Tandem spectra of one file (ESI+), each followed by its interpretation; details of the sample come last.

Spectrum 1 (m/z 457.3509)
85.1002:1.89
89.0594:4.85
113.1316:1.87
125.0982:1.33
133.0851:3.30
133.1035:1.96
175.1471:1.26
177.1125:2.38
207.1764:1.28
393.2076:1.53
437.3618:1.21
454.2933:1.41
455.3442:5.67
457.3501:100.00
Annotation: Fragments with one fitting formula: 113.1316 C8H17+, 89.0594 C4H9O2+. Possible markers: 89.0594 (polyethylene glycol unit). Observed at 6.7 min.

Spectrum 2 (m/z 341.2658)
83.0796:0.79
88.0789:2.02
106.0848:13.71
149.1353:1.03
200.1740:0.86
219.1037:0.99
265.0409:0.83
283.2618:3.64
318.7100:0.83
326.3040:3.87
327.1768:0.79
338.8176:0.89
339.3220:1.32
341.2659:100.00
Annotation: Composition C18H38NaO4+; not identified further. This ion alone may not settle the call. Observed at 6.5 min.

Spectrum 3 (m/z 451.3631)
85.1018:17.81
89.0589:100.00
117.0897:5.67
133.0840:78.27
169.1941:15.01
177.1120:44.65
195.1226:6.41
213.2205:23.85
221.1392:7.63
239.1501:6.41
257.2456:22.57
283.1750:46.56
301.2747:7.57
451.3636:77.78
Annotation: [M+H]+ of C24H50O7; a weak lead is Hexaethylene glycol monododecyl ether, CCCCCCCCCCCCOCCOCCOCCOCCOCCOCCO or something close to it. Observed at 6.4 min.
Assigned peaks: 451.3636 C24H51O7+ precursor; 283.1750 C12H27O7+; 213.2205 C14H29O+; 195.1226 C8H19O5+; 169.1941 C12H25+; 85.1018 C6H13+
Candidates for C24H50O7 [M+H]+, with the chance of each: Hexaethylene glycol monododecyl ether, CCCCCCCCCCCCOCCOCCOCCOCCOCCOCCO (54%); other (46%)

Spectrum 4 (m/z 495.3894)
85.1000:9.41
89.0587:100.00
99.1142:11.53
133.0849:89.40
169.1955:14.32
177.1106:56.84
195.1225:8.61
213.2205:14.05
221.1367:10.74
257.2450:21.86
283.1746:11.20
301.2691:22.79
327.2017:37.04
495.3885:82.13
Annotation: Tentative composition C26H55O8+. This ion alone may not settle the call. Observed at 6.4 min.
Assigned peaks: 495.3885 C26H55O8+ precursor; 327.2017 C14H31O8+; 283.1746 C12H27O7+; 213.2205 C14H29O+; 195.1225 C8H19O5+; 169.1955 C12H25+; 133.0849 C6H13O3+; 89.0587 C4H9O2+

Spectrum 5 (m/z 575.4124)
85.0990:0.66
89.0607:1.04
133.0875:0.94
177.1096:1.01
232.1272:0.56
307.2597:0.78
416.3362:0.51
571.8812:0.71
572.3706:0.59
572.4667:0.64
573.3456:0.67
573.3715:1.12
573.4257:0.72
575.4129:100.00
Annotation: Tentative composition C29H60NaO9+. A better scan would help confirm this. Observed at 6.6 min.

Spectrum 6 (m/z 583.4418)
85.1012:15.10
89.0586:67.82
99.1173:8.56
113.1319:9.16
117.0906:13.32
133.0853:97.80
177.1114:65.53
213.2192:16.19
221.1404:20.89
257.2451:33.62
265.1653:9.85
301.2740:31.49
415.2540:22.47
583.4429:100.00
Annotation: [M+H]+ of C30H62O10; a weak lead is Polidocanol, CCCCCCCCCCCCOCCOCCOCCOCCOCCOCCOCCOCCOCCO or something close to it. Observed at 6.4 min.
Assigned peaks: 583.4429 C30H63O10+ precursor; 415.2540 C18H39O10+; 301.2740 C18H37O3+; 265.1653 C12H25O6+; 177.1114 C8H17O4+; 133.0853 C6H13O3+; 117.0906 C6H13O2+; 113.1319 C8H17+; 99.1173 C7H15+; 89.0586 C4H9O2+; 85.1012 C6H13+
Candidates for C30H62O10 [M+H]+, with the chance of each: Polidocanol, CCCCCCCCCCCCOCCOCCOCCOCCOCCOCCOCCOCCOCCO (58%); other (42%)

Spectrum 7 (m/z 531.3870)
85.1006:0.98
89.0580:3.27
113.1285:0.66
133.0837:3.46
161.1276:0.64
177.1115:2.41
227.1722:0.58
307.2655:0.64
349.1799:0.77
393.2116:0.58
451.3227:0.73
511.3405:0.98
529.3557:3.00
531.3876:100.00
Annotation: Tentative composition C27H56NaO8+. A better scan would help confirm this. Observed at 6.6 min.

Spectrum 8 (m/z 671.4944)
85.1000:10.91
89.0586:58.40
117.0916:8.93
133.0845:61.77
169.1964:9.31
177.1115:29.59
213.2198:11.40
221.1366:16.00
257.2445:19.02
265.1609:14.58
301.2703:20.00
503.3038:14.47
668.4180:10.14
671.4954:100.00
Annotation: Tentative composition C34H71O12+. A better scan would help confirm this. Observed at 6.4 min.

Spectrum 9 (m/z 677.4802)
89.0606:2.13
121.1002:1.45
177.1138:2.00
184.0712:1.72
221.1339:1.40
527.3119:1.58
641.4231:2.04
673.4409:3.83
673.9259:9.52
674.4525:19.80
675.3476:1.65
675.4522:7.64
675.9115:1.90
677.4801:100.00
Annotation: Tentative composition C34H70NaO11+. This ion alone may not settle the call. Observed at 6.5 min.

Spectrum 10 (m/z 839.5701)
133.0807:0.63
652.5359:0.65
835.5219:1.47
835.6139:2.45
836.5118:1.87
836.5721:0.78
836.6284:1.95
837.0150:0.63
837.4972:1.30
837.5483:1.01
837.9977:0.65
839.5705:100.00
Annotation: Tentative composition C41H84NaO15+. This ion alone may not settle the call. Observed at 6.5 min.

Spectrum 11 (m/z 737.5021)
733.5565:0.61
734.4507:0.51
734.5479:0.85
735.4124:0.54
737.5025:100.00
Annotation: Tentative composition C36H74NaO13+. A better scan would help confirm this. Observed at 6.4 min.

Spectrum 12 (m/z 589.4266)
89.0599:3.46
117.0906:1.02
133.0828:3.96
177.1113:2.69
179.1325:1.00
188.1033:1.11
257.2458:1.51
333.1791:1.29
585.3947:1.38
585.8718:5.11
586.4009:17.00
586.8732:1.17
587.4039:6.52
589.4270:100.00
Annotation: Tentative composition C30H62NaO9+. A better scan would help confirm this. Observed at 6.6 min.

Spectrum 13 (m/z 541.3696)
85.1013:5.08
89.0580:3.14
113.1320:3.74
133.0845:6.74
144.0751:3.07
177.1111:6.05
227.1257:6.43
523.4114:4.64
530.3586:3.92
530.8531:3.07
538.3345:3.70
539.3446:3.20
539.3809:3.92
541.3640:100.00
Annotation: Fragments with one fitting formula: 113.1320 C8H17+, 85.1013 C6H13+. Observed at 6.6 min.

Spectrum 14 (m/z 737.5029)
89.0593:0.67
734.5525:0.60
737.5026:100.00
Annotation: Likely formula C36H74O13 ([M+Na]+, ion C36H74NaO13+). A better scan would help confirm this. Observed at 6.4 min.
Assigned peaks: 737.5026 C36H74NaO13+ precursor; 89.0593 C4H9O2+
Candidates for C36H74O13 [M+Na]+, with the chance of each: CCCCCCCCCCCCOCCOCCOCCOCCOCCOCCOCCOCCOCCOCCOCCOCCO (39%); other (61%)

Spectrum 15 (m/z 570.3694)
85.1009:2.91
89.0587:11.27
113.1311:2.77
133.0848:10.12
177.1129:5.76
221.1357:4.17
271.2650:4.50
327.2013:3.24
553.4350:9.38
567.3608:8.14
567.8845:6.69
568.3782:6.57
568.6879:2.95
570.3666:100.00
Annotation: Fragments with one fitting formula: 85.1009 C6H13+. Observed at 6.7 min.

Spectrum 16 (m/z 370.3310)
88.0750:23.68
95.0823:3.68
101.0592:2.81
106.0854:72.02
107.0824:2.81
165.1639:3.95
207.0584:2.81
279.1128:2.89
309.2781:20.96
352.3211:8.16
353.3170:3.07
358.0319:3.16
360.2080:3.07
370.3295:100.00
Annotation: Likely the lipid FA 18:1 amide of diethanolamine (C22H43NO3, [M+H]+). Observed at 6.6 min.
Assigned peaks: 370.3295 C22H44NO3+ precursor; 352.3211 C22H42NO2+; 309.2781 C20H37O2+; 165.1639 C12H21+; 106.0854 C4H12NO2+; 88.0750 C4H10NO+

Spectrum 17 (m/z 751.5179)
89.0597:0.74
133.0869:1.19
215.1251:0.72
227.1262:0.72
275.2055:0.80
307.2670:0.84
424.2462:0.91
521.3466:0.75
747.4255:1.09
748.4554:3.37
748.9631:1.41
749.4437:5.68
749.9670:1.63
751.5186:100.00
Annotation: Tentative composition C37H76NaO13+. This ion alone may not settle the call. Observed at 6.5 min.

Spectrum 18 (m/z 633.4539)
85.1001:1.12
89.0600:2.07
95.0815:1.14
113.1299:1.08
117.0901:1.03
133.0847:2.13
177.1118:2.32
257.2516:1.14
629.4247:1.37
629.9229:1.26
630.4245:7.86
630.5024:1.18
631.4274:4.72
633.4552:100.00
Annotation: Fragments with one fitting formula: 89.0600 C4H9O2+. Possible markers: 89.0600 (polyethylene glycol unit). Observed at 6.6 min.

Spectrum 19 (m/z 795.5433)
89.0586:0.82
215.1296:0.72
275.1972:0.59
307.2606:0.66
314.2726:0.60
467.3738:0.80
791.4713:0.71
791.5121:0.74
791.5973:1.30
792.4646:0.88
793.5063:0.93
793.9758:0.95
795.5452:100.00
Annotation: Tentative composition C39H80NaO14+. This ion alone may not settle the call. Observed at 6.6 min.

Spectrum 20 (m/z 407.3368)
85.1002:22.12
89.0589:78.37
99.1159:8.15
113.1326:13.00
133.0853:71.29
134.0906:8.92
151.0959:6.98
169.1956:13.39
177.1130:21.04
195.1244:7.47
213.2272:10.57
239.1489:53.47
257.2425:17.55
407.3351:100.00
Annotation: [M+H]+ of C22H46O6; a weak lead is Laureth-5, CCCCCCCCCCCCOCCOCCOCCOCCOCCO or something close to it. Observed at 6.5 min.
Assigned peaks: 407.3351 C22H47O6+ precursor; 239.1489 C10H23O6+; 169.1956 C12H25+; 151.0959 C6H15O4+; 113.1326 C8H17+; 99.1159 C7H15+; 85.1002 C6H13+
Candidates for C22H46O6 [M+H]+, with the chance of each: Laureth-5, CCCCCCCCCCCCOCCOCCOCCOCCOCCO (69%); CCCCCCCCC(C)CCOCCOCCOCCOCCOCCO (4%); CCCCCCC(C)CCCCOCCOCCOCCOCCOCCO (3%); other (24%)

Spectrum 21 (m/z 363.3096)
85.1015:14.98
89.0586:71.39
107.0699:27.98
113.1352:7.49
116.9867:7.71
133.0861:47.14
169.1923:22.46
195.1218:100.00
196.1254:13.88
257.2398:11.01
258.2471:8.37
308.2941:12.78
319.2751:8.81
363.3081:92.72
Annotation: [M+H]+ of C20H42O5; a weak lead is 3,6,9,12-Tetraoxatetracosan-1-ol, CCCCCCCCCCCCOCCOCCOCCOCCO or something close to it. A better scan would help confirm this. Observed at 6.5 min.
Assigned peaks: 363.3081 C20H43O5+ precursor; 195.1218 C8H19O5+; 107.0699 C4H11O3+; 85.1015 C6H13+
Candidates for C20H42O5 [M+H]+, with the chance of each: 3,6,9,12-Tetraoxatetracosan-1-ol, CCCCCCCCCCCCOCCOCCOCCOCCO (34%); 2-[2-[2-[2-(2-methylundecoxy)ethoxy]ethoxy]ethoxy]ethanol, CCCCCCCCCC(C)COCCOCCOCCOCCO (3%); other (63%)

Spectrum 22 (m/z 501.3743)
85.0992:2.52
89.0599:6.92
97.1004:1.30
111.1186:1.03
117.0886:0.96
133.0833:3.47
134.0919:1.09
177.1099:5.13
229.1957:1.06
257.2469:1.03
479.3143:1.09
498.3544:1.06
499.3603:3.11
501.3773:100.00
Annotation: Tentative composition C26H54NaO7+. A better scan would help confirm this. Observed at 6.7 min.

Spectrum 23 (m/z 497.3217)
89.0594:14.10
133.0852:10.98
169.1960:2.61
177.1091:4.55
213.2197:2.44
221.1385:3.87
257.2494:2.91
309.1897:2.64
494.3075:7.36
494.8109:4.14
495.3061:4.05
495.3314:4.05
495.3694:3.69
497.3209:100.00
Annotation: Fragments with one fitting formula: 89.0594 C4H9O2+. Possible markers: 89.0594 (polyethylene glycol unit). Observed at 6.5 min.

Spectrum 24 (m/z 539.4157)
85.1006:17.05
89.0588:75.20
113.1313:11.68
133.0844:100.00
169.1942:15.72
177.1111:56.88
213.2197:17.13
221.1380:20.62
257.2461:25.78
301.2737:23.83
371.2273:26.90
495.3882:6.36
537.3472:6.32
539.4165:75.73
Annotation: Composition C28H59O9+; not identified further. Observed at 6.4 min.
Assigned peaks: 539.4165 C28H59O9+ precursor; 495.3882 C26H55O8+; 371.2273 C16H35O9+; 301.2737 C18H37O3+; 257.2461 C16H33O2+; 221.1380 C10H21O5+; 177.1111 C8H17O4+; 169.1942 C12H25+; 113.1313 C8H17+; 89.0588 C4H9O2+; 85.1006 C6H13+

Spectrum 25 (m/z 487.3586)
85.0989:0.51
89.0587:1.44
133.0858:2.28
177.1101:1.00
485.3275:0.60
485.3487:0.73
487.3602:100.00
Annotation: [M+Na]+ of C25H52O7; a weak lead is CCCCCCCCCCCCCOCCOCCOCCOCCOCCOCCO or something close to it. A better scan would help confirm this. Observed at 6.7 min.
Candidates for C25H52O7 [M+Na]+, with the chance of each: CCCCCCCCCCCCCOCCOCCOCCOCCOCCOCCO (62%); other (38%)

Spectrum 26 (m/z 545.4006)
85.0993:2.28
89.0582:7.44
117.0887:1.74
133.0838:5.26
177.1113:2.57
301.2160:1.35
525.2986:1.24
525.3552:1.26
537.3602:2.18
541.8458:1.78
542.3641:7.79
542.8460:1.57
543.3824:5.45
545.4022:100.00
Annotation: Tentative composition C28H58NaO8+. A better scan would help confirm this. Observed at 6.6 min.

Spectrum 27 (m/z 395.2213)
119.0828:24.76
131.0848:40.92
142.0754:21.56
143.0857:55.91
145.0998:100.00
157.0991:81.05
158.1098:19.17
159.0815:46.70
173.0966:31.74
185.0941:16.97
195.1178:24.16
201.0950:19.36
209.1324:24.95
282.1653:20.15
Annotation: Tentative composition C25H31O4+. Observed at 6.7 min.

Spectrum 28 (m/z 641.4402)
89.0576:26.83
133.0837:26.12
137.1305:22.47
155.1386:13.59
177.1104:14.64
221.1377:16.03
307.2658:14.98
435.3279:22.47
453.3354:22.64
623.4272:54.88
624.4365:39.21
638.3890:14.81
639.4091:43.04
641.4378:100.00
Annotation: Tentative composition C39H61O7+. A better scan would help confirm this. Observed at 6.5 min.

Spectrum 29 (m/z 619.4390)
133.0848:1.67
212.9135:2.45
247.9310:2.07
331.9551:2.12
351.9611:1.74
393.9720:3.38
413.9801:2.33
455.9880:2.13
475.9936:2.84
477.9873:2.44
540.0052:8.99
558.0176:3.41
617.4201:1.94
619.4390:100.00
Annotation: Composition C31H64NaO10+; not identified further. This ion alone may not settle the call. Observed at 6.6 min.
